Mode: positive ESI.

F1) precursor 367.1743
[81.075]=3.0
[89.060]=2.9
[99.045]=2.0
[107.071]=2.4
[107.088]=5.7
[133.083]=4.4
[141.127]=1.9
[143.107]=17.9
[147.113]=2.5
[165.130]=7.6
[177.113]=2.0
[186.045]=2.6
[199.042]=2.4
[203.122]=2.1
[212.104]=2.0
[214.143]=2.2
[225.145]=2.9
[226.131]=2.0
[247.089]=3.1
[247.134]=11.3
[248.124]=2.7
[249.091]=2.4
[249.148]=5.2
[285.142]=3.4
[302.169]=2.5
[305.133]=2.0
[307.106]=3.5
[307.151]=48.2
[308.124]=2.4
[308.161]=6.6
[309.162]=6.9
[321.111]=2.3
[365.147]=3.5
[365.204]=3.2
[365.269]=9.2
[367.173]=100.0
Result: Ion formula probably C17H28NaO7+. This scan alone may not settle the call. RT = 3.1 min.
Peak formulas, by exact mass: 89.060 C4H9O2+; 99.045 C5H7O2+; 107.071 C4H11O3+; 143.107 C8H15O2+; 177.113 C8H17O4+ (loss of C9H11NaO3); 247.134 C15H19O3+ (loss of C2H9NaO4); 249.148 C13H22NaO3+ (loss of C4H6O4); 307.151 C15H24NaO5+ (loss of C2H4O2); 367.173 C17H28NaO7+ precursor

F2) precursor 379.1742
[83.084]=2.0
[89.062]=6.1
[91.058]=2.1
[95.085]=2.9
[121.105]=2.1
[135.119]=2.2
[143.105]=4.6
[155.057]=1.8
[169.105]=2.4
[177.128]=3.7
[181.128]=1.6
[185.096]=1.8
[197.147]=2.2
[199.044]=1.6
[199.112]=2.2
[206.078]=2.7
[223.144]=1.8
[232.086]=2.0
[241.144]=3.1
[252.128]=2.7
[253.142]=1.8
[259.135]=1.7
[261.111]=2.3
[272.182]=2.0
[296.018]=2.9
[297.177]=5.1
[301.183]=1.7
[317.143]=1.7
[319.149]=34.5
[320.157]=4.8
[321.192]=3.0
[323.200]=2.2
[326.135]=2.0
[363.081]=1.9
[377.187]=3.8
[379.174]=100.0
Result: Ion formula probably C18H28NaO7+. This scan alone may not settle the call. RT = 3.1 min

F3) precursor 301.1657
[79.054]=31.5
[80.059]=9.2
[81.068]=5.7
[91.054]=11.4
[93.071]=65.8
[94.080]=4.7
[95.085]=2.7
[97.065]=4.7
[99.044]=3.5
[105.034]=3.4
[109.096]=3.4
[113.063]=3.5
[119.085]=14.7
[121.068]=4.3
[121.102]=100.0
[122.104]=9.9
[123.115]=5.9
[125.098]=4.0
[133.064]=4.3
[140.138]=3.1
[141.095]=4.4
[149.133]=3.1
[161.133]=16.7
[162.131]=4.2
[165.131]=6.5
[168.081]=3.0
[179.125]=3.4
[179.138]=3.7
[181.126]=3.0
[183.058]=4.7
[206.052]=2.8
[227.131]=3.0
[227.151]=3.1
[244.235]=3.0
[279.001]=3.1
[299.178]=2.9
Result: C15H25O6+; most likely C15H24O6 as [M+H]+. No structure assigned. RT = 3.2 min.
Peak formulas, by exact mass: 79.054 C6H7+; 91.054 C7H7+; 93.071 C7H9+; 97.065 C6H9O+; 121.102 C9H13+ (loss of C6H12O6); 133.064 C9H9O+ (loss of C6H16O5); 161.133 C12H17+ (loss of C3H8O6)

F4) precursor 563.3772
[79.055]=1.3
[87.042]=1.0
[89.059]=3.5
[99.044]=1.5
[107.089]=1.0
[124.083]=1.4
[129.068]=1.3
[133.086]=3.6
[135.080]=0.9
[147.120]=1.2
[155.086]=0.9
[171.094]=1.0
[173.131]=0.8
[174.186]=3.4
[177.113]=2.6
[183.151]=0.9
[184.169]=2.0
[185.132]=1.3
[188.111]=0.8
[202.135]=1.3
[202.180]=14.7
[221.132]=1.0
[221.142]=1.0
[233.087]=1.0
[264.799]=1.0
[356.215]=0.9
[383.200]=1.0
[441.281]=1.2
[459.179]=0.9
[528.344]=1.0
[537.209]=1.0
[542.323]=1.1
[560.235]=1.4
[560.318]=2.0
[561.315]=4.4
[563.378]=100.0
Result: Ion formula C27H56NaO10+; adduct and structure open. This ion alone may not settle the call. RT = 3.2 min

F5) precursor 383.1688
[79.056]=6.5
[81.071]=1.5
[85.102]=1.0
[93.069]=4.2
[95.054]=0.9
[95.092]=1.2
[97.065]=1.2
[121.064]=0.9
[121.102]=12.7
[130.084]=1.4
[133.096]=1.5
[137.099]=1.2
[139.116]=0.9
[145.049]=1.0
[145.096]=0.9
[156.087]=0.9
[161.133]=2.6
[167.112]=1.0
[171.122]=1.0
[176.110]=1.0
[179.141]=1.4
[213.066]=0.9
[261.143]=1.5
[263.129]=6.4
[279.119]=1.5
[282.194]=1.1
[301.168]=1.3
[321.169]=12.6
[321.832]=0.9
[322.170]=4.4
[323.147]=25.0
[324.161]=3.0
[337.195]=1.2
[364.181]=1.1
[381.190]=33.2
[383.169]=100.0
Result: C17H28NaO8+; most likely C17H28O8 as [M+Na]+. No structure assigned. Class: Carboxylic acids and derivatives. RT = 3.2 min.
Peak formulas, by exact mass: 81.071 C6H9+; 121.102 C9H13+; 161.133 C12H17+; 179.141 C10H20NaO+; 263.129 C15H19O4+ (loss of C2H9NaO4); 321.169 C16H26NaO5+ (loss of CH2O3); 323.147 C15H24NaO6+ (loss of C2H4O2); 383.169 C17H28NaO8+ precursor
Candidates for C17H28O8 [M+Na]+, with the chance of each: 0.25 4,6,8-triacetyloxynonan-2-yl acetate, CC(=O)OC(C)CC(CC(CC(C)OC(C)=O)OC(C)=O)OC(C)=O; 0.23 [5-acetyloxy-3,3-bis(2-acetyloxyethyl)pentyl] acetate, CC(=O)OCCC(CCOC(C)=O)(CCOC(C)=O)CCOC(C)=O; 0.08 [(2R,3R,4R,5S)-3,4,5-triacetyloxynonan-2-yl] acetate, CCCCC(OC(C)=O)C(OC(C)=O)C(OC(C)=O)C(C)OC(C)=O; 0.44 none of these

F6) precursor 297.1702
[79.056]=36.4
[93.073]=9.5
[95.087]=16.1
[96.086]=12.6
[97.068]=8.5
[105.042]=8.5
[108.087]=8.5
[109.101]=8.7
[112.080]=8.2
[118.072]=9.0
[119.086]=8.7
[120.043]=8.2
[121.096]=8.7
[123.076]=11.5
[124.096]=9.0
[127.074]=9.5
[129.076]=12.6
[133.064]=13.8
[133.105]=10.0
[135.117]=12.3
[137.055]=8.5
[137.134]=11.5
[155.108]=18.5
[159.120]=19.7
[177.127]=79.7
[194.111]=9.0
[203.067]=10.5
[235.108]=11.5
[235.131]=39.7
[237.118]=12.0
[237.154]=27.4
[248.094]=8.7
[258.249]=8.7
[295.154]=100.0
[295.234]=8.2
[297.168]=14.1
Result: Ion formula probably C16H25O5+. RT = 3.2 min

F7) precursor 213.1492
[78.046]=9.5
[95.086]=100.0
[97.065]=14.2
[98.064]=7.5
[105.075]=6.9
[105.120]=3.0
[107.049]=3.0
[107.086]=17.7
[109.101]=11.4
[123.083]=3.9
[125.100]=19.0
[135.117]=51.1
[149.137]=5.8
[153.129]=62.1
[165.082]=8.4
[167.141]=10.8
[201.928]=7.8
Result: C12H21O3+; most likely C12H20O3 as [M+H]+. No structure assigned. RT = 3.1 min.
Peak formulas, by exact mass: 95.086 C7H11+ (loss of C5H10O3); 97.065 C6H9O+ (loss of C6H12O2); 107.086 C8H11+ (loss of C4H10O3); 109.101 C8H13+ (loss of C4H8O3); 135.117 C10H15+ (loss of C2H6O3); 153.129 C10H17O+ (loss of C2H4O2)

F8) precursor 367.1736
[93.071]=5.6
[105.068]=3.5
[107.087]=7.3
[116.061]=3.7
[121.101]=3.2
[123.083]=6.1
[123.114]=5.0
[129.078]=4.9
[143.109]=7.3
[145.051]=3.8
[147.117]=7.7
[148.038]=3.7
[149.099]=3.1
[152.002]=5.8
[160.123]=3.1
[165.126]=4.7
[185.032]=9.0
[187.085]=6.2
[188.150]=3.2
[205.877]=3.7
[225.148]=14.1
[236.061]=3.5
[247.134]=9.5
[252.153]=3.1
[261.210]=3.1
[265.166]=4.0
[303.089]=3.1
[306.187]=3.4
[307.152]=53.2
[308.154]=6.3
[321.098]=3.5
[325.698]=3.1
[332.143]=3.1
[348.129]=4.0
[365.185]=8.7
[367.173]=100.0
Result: Ion formula probably C17H28NaO7+. This scan alone may not settle the call. RT = 3.1 min.
Peak formulas, by exact mass: 93.071 C7H9+; 145.051 C6H9O4+; 147.117 C11H15+; 165.126 C9H18NaO+; 247.134 C15H19O3+ (loss of C2H9NaO4); 265.166 C12H25O6+ (loss of C5H3NaO); 307.152 C15H24NaO5+ (loss of C2H4O2); 367.173 C17H28NaO7+ precursor

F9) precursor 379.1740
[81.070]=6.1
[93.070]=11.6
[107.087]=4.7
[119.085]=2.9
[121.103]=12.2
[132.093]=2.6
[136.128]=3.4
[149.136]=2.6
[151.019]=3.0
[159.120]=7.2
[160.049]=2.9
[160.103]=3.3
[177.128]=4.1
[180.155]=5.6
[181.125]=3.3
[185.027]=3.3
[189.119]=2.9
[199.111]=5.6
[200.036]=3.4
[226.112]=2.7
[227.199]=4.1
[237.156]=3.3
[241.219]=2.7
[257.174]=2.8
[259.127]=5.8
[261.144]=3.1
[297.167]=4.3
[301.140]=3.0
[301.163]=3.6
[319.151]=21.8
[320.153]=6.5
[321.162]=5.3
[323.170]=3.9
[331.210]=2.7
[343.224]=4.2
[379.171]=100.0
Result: Precursor loses C6H12O6 to 199.111. By mass alone: 119.085 C9H11+, 107.087 C8H11+, 93.070 C7H9+, 81.070 C6H9+. No formula scored well. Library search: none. RT = 3.2 min

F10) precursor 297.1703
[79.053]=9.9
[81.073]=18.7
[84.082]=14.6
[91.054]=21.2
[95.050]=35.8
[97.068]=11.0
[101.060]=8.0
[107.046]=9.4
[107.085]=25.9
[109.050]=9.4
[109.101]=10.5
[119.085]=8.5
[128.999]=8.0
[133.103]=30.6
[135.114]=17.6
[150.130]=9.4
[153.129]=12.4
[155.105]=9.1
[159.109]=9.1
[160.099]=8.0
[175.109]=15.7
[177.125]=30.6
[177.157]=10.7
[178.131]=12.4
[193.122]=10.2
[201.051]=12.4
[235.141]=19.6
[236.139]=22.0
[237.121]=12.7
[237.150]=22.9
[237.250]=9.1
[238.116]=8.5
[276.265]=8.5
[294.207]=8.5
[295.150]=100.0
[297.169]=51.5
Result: Precursor loses C2H4O2 to 237.150. By mass alone: 109.101 C8H13+, 107.085 C8H11+, 101.060 C5H9O2+, 95.050 C6H7O+, 91.054 C7H7+, 84.082 C5H10N+. Often a marker: 91.054 (benzyl or tropylium); isomers are possible. No formula scored well. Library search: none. RT = 3.1 min

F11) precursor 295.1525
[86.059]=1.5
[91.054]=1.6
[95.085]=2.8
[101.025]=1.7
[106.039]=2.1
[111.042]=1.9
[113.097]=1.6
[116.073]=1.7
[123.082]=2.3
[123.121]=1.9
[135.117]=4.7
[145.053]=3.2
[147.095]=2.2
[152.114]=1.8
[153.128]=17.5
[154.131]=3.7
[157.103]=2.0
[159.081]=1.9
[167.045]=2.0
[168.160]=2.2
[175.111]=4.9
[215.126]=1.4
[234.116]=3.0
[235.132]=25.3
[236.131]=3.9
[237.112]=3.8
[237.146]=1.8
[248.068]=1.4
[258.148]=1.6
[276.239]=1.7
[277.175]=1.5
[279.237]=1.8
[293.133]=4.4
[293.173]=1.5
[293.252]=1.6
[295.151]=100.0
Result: Ion formula C14H24NaO5+; adduct and structure open. This scan alone may not settle the call. RT = 3.1 min.
Peak formulas, by exact mass: 91.054 C7H7+; 111.042 C4H8NaO2+ (loss of C10H16O3); 113.097 C7H13O+ (loss of C7H11NaO4); 123.082 C8H11O+ (loss of C6H13NaO4); 135.117 C10H15+ (loss of C4H9NaO5); 153.128 C10H17O+ (loss of C4H7NaO4); 159.081 C11H11O+ (loss of C3H13NaO4); 175.111 C10H16NaO+ (loss of C4H8O4); 215.126 C9H20NaO4+ (loss of C5H4O); 235.132 C12H20NaO3+ (loss of C2H4O2); 237.146 C12H22NaO3+ (loss of C2H2O2); 295.151 C14H24NaO5+ precursor

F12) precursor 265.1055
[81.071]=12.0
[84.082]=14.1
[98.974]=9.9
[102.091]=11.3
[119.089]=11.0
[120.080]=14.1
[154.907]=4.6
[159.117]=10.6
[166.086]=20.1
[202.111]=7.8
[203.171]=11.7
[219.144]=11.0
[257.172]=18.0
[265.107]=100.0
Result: By mass alone: 159.117 C12H15+, 84.082 C5H10N+, 81.071 C6H9+. Often a marker: 84.082 (lysine or pipecolate immonium); isomers are possible. No formula scored well. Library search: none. RT = 3.1 min

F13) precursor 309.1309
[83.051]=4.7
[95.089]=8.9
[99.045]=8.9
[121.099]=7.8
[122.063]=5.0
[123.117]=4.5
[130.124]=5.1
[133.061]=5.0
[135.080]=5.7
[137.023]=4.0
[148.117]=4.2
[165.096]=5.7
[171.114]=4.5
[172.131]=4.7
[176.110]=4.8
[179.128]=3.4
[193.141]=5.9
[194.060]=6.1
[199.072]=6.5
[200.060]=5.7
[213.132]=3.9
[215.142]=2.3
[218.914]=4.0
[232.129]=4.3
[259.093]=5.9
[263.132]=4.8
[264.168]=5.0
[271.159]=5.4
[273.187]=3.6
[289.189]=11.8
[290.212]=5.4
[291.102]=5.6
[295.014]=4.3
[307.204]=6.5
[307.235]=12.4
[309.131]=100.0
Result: Ion formula probably C14H22NaO6+. This scan alone may not settle the call. RT = 3.1 min

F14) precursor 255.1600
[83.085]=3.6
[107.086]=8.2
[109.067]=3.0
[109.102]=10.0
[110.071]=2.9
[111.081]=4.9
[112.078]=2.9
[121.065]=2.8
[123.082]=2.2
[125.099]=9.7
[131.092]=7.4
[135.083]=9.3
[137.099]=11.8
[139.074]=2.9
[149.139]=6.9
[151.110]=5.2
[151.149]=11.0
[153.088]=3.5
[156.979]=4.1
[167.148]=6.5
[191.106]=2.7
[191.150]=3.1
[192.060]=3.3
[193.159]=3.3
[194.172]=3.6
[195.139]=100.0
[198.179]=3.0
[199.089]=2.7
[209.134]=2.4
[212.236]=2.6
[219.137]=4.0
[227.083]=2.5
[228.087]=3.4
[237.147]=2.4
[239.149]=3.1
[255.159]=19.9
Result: Ion formula probably C14H23O4+. This scan alone may not settle the call. RT = 3.2 min.
Peak formulas, by exact mass: 107.086 C8H11+ (loss of C6H12O4); 109.102 C8H13+ (loss of C6H10O4); 111.081 C7H11O+ (loss of C7H12O3); 151.149 C11H19+ (loss of C3H4O4); 195.139 C12H19O2+ (loss of C2H4O2); 255.159 C14H23O4+ precursor

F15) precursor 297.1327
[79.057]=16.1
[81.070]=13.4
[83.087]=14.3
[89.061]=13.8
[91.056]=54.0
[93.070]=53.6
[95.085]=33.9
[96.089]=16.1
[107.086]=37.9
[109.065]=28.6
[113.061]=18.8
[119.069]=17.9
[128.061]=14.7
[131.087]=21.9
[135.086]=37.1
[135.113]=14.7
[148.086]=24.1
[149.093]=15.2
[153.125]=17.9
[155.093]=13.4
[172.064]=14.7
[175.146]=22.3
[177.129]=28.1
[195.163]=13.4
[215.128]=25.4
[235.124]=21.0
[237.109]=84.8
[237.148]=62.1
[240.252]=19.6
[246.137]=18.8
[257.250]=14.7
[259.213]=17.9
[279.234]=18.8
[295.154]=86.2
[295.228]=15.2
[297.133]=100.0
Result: Ion formula probably C15H21O6+. RT = 3.1 min

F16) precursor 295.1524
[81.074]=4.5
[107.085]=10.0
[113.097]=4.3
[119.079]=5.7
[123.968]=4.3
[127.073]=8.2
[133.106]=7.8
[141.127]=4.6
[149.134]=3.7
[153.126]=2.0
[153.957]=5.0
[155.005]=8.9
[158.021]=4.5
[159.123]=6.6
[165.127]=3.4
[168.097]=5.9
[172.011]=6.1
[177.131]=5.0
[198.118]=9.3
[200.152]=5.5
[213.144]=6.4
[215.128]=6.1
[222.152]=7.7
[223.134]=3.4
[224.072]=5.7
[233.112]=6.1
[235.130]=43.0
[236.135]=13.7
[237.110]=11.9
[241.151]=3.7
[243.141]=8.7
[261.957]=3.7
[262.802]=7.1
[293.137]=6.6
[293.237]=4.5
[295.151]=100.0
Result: Ion formula C14H24NaO5+; adduct and structure open. This scan alone may not settle the call. RT = 3.1 min

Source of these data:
Sample origin: Homo sapiens
MS platform: maXis
Study design: Stool or swab samples from American Gut Project participants were compared by dietary plant diversity: people eating more than 30 types of plants per week versus fewer than 10. Untargeted LC-MS data were processed with MZmine for feature-based molecular networking.
Method: maXis QTOF LC-MS
Dataset: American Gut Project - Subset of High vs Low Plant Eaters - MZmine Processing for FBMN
